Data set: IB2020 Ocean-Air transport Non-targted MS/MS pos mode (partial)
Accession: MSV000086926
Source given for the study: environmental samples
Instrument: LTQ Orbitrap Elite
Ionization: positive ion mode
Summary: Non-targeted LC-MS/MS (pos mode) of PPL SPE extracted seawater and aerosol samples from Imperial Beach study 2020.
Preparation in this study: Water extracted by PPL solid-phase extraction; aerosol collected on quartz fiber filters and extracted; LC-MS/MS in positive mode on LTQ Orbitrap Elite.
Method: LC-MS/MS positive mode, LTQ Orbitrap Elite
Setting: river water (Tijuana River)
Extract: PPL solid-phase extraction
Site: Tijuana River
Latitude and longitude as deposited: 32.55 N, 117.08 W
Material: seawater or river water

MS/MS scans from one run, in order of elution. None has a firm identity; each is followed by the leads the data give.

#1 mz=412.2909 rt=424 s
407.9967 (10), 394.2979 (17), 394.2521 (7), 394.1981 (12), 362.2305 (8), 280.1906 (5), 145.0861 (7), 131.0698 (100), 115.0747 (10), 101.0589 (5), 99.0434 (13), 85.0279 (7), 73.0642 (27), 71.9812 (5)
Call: Likely formula C19H38O8 ([M+NH4]+, ion C19H42NO8+). This scan alone may not settle the call.
Fragment ions: 73.0642 C4H9O+ | 85.0279 C4H5O2+ | 99.0434 C5H7O2+ | 101.0589 C5H9O2+ | 115.0747 C6H11O2+ | 131.0698 C6H11O3+ | 145.0861 C7H13O3+ | 280.1906 C16H26NO3+

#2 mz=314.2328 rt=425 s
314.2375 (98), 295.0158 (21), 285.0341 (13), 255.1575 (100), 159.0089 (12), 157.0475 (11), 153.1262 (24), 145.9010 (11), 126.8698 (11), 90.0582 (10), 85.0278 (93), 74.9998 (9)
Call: Ion formula C17H32NO4+; adduct and structure open. This scan alone may not settle the call.
Fragment ions: 85.0278 C4H5O2+ | 153.1262 C10H17O+ | 255.1575 C14H23O4+

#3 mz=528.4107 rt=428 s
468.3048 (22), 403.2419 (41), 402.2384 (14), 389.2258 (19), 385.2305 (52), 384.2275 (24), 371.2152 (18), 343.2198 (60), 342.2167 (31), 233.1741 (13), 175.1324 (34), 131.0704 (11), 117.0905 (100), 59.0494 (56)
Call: Likely formula C26H54O9 ([M+NH4]+, ion C26H58NO9+).

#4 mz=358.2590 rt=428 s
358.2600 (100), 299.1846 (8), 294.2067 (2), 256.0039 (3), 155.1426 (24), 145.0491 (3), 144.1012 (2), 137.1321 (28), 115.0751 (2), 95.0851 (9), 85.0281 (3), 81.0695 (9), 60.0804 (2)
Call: Mass differences fit C3H9N to 299.1846. Candidate ion formulas, none certain: C19H36NO5+ (score 0.77, explains 77%). Assuming C19H36NO5+: fragments: 299.1846 C16H27O5+, 155.1426 C10H19O+, 145.0491 C6H9O4+, 144.1012 C7H14NO2+, 137.1321 C10H17+, 115.0751 C6H11O2+, 95.0851 C7H11+, 85.0281 C4H5O2+, 81.0695 C6H9+, 60.0804 C3H10N+. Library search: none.

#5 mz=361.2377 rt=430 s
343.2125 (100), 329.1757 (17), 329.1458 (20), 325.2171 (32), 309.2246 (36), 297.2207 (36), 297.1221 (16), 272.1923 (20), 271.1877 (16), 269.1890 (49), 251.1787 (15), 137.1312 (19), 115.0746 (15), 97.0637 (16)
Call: Likely formula C22H32O4 ([M+H]+, ion C22H33O4+).

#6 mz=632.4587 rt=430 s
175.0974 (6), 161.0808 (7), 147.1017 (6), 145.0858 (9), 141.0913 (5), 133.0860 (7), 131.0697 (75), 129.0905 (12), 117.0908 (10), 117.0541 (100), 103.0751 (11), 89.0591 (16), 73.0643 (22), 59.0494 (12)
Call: Likely formula C30H62O12 ([M+NH4]+, ion C30H66NO12+).
Fragment ions: 59.0494 C3H7O+ | 73.0643 C4H9O+ | 89.0591 C4H9O2+ | 103.0751 C5H11O2+ | 117.0541 C5H9O3+ | 117.0908 C6H13O2+ | 129.0905 C7H13O2+ | 131.0697 C6H11O3+ | 133.0860 C6H13O3+ | 141.0913 C8H13O2+ | 145.0858 C7H13O3+ | 147.1017 C7H15O3+ | 161.0808 C7H13O4+

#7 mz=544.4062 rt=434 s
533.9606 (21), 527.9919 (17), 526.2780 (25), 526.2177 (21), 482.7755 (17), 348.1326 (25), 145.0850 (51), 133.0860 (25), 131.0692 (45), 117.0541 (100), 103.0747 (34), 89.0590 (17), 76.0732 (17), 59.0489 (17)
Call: Best ion formula, uncertain: C26H58NO10+. This scan alone may not settle the call.
Fragment ions: 59.0489 C3H7O+ | 89.0590 C4H9O2+ | 103.0747 C5H11O2+ | 117.0541 C5H9O3+ | 131.0692 C6H11O3+ | 133.0860 C6H13O3+ | 145.0850 C7H13O3+

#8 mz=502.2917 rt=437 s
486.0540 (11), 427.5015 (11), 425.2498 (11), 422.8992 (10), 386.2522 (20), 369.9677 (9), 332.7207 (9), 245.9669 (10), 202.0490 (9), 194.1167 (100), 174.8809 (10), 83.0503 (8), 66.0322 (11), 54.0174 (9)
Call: Candidate ion formulas, none certain: C23H46NNaO7P+ (score 0.09, explains 40%); C27H40N3O6+ (score 0.08, explains 40%). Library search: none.

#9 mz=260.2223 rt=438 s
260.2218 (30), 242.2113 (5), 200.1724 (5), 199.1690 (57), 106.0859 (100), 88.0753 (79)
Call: [M+H]+ of C14H29NO3, probably N,N-bis(2-hydroxyethyl)decanamide, CCCCCCCCCC(=O)N(CCO)CCO. Class: Fatty Acyls.
Fragment ions: 88.0753 C4H10NO+ | 106.0859 C4H12NO2+ | 199.1690 C12H23O2+ | 242.2113 C14H28NO2+ | 260.2218 C14H30NO3+ (precursor)
Ranked candidates for C14H29NO3 [M+H]+: 77% N,N-bis(2-hydroxyethyl)decanamide, CCCCCCCCCC(=O)N(CCO)CCO | 23% something else

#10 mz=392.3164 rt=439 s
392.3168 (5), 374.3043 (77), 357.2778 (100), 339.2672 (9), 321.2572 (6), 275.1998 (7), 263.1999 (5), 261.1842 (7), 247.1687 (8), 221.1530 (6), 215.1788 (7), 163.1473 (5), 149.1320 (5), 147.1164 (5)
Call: [M+H]+ of C24H41NO3; a weak lead is CC(CCC(=O)O)C1CCC2C3C(O)CC4CC(N)CCC4(C)C3CCC12C or something close to it. Class: Steroids and steroid derivatives.
Fragment ions: 147.1164 C11H15+ | 149.1320 C11H17+ | 163.1473 C12H19+ | 215.1788 C16H23+ | 221.1530 C14H21O2+ | 247.1687 C16H23O2+ | 261.1842 C17H25O2+ | 263.1999 C17H27O2+ | 275.1998 C18H27O2+ | 321.2572 C24H33+ | 339.2672 C24H35O+ | 357.2778 C24H37O2+ | 374.3043 C24H40NO2+ | 392.3168 C24H42NO3+ (precursor)
Ranked candidates for C24H41NO3 [M+H]+: 11% CC(CCC(=O)O)C1CCC2C3C(O)CC4CC(N)CCC4(C)C3CCC12C | 8% CC(CCC(=O)O)C1CCC2C3CCC4CC(N)CCC4(C)C3CC(O)C12C | 81% something else

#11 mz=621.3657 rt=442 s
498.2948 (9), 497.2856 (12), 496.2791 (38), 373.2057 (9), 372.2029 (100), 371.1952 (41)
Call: Likely formula C35H48N4O6 ([M+H]+, ion C35H49N4O6+).
Fragment ions: 371.1952 C21H27N2O4+ | 372.2029 C21H28N2O4+• | 496.2791 C28H38N3O5+ | 497.2856 C28H39N3O5+• | 498.2948 C28H40N3O5+
Ranked candidates for C35H48N4O6 [M+H]+: 18% CCC1=C(C)C(Cc2[nH]c(C=C3N=C(CC4NC(=O)C(C)C4CC)C(C)=C3CCC(=O)OC)c(CCC(=O)OC)c2C)NC1=O (in silico) | 82% something else

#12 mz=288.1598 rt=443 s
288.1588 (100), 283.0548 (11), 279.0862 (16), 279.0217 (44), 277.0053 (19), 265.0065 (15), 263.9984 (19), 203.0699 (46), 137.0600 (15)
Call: Ion formula C17H22NO3+; adduct and structure open. This scan alone may not settle the call.

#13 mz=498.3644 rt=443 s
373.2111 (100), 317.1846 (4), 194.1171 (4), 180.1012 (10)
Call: Ion formula C24H52NO9+; adduct and structure open. This scan alone may not settle the call.

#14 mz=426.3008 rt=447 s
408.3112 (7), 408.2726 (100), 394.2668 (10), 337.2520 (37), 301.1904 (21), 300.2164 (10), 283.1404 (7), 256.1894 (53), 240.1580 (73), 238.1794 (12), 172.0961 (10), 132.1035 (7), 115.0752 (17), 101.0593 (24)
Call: Likely formula C27H43NO5 ([M+H-2H2O]+, ion C27H40NO3+). Class: Steroids and steroid derivatives. This scan alone may not settle the call.
Fragment ions: 101.0593 C5H9O2+ | 115.0752 C6H11O2+ | 172.0961 C8H14NO3+ | 238.1794 C14H24NO2+ | 240.1580 C13H22NO3+ | 256.1894 C14H26NO3+ | 337.2520 C24H33O+

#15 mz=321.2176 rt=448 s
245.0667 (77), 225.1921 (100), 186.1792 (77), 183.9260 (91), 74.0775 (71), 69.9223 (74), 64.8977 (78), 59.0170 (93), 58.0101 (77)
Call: Best ion formula, uncertain: C18H29N2O3+. This scan alone may not settle the call.

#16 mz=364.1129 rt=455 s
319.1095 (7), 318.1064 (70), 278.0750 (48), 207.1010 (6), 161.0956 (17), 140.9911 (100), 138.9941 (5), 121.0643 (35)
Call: Best ion formula, uncertain: C19H21ClNO4+. What was isolated is the M+2 isotope of that ion.

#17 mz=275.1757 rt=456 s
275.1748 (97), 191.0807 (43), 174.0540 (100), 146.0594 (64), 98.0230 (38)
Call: Best ion formula, uncertain: C16H23N2O2+.
Fragment ions: 98.0230 C4H4NO2+ | 146.0594 C9H8NO+ | 174.0540 C10H8NO2+ | 191.0807 C10H11N2O2+ | 275.1748 C16H23N2O2+ (precursor)

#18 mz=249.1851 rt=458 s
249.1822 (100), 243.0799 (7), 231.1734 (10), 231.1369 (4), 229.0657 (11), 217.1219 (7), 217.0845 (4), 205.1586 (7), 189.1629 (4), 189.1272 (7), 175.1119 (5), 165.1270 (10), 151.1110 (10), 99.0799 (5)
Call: Ion formula C16H25O2+; adduct and structure open.
Fragment ions: 99.0799 C6H11O+ | 151.1110 C10H15O+ | 165.1270 C11H17O+ | 175.1119 C12H15O+ | 189.1272 C13H17O+ | 189.1629 C14H21+ | 205.1586 C14H21O+ | 231.1734 C16H23O+ | 249.1822 C16H25O2+ (precursor)

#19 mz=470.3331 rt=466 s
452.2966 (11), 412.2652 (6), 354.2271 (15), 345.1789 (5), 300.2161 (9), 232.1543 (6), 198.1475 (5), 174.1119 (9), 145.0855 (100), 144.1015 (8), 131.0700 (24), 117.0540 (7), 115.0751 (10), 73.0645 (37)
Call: Likely formula C22H44O9 ([M+NH4]+, ion C22H48NO9+). This scan alone may not settle the call.
Fragment ions: 73.0645 C4H9O+ | 115.0751 C6H11O2+ | 117.0540 C5H9O3+ | 131.0700 C6H11O3+ | 145.0855 C7H13O3+ | 174.1119 C8H16NO3+ | 198.1475 C11H20NO2+ | 232.1543 C11H22NO4+ | 354.2271 C19H32NO5+

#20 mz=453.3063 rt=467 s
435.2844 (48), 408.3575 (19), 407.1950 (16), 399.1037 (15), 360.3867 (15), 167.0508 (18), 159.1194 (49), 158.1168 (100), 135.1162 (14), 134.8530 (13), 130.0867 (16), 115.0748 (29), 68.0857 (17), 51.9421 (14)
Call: Small ions: 158.1168 C8H16NO2+, 135.1162 C10H15+, 115.0748 C6H11O2+. Formula: undetermined. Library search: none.

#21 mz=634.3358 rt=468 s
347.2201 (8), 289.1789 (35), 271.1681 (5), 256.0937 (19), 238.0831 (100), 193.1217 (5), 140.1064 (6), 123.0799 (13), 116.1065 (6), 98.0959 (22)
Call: Small ions: 140.1064 C8H14NO+, 123.0799 C8H11O+, 116.1065 C6H14NO+, 98.0959 C6H12N+. Candidate ion formulas, none certain: C30H53NO11P+ (score 0.38, explains 97%); C35H49NNaO8+ (score 0.15, explains 95%). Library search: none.

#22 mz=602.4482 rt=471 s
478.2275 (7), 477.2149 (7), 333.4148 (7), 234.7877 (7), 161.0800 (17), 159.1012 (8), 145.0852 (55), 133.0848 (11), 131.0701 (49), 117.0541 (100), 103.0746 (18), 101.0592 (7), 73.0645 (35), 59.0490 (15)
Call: Likely formula C29H60O11 ([M+NH4]+, ion C29H64NO11+).
Fragment ions: 59.0490 C3H7O+ | 73.0645 C4H9O+ | 101.0592 C5H9O2+ | 103.0746 C5H11O2+ | 117.0541 C5H9O3+ | 131.0701 C6H11O3+ | 133.0848 C6H13O3+ | 145.0852 C7H13O3+ | 159.1012 C8H15O3+ | 161.0800 C7H13O4+

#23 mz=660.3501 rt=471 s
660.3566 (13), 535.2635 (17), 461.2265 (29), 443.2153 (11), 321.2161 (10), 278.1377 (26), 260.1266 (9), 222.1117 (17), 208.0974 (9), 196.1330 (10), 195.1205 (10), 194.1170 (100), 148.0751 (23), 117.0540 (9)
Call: Small ions: 117.0540 C5H9O3+. Candidate ion formulas, none certain: C34H50N3O10+ (score 0.28, explains 86%). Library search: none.

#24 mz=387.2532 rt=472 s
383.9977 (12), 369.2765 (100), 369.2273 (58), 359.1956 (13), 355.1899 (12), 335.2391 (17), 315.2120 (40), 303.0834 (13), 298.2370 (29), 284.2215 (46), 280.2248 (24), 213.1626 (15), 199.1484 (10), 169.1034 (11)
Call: Ion formula C24H35O4+; adduct and structure open. This scan alone may not settle the call.

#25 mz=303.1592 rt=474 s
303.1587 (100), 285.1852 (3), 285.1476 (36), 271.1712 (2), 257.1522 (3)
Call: Likely formula C18H22O4 ([M+H]+, ion C18H23O4+).
Fragment ions: 257.1522 C17H21O2+ | 285.1476 C18H21O3+ | 303.1587 C18H23O4+ (precursor)
Ranked candidates for C18H22O4 [M+H]+: 5% CC1(C)CCCC2(C)c3cc(O)c(C(=O)O)cc3C(=O)CC12 (in silico) | 5% Compound3 from S.guyanensis, CC1(C)C(=O)CCC2(C)c3cc(O)c(C(=O)O)cc3CCC12 | 4% CC1=C2C=C3CCC4C(C)(C)OC(=O)C4(C)C3CC2OC1=O | 3% CC1=CC2c3c(cc(C)c(C(=O)O)c3O)OC(C)(C)C2CC1 | 83% something else

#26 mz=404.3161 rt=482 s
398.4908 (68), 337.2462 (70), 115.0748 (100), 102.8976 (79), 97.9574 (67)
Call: Best ion formula, uncertain: C25H42NO3+.

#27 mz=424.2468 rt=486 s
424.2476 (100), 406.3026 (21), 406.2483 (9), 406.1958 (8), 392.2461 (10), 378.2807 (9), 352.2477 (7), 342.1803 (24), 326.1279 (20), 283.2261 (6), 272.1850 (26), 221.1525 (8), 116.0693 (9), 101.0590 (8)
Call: Mass differences fit C2H8NO4P to 283.2261. Small ions: 101.0590 C5H9O2+. Formula: undetermined. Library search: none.

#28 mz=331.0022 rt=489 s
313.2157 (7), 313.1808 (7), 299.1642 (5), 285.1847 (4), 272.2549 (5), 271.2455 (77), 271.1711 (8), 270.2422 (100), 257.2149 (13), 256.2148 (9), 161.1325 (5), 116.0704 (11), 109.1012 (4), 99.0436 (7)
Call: Small ions: 116.0704 C5H10NO2+, 99.0436 C5H7O2+. Formula: undetermined. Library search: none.

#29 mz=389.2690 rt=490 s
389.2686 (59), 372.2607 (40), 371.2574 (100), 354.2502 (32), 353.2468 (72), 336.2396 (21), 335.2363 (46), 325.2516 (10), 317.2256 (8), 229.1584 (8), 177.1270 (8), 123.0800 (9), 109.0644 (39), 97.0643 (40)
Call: [M+H]+ of C24H36O4; a weak lead is 12beta-Hydroxy-3-oxochol-4-en-24-oic Acid, CC(CCC(=O)O)C1CCC2C3CCC4=CC(=O)CCC4(C)C3CC(O)C12C or something close to it. Class: Steroids and steroid derivatives.
Fragment ions: 97.0643 C6H9O+ | 109.0644 C7H9O+ | 123.0800 C8H11O+ | 177.1270 C12H17O+ | 229.1584 C16H21O+ | 317.2256 C24H29+ | 325.2516 C23H33O+ | 335.2363 C24H31O+ | 353.2468 C24H33O2+ | 371.2574 C24H35O3+ | 389.2686 C24H37O4+ (precursor)
Ranked candidates for C24H36O4 [M+H]+: 34% 12beta-Hydroxy-3-oxochol-4-en-24-oic Acid, CC(CCC(=O)O)C1CCC2C3CCC4=CC(=O)CCC4(C)C3CC(O)C12C | 5% 6beta-Hydroxy-3-oxochol-4-en-24-oic Acid, CC(CCC(=O)O)C1CCC2C3CC(O)C4=CC(=O)CCC4(C)C3CCC12C | 61% something else
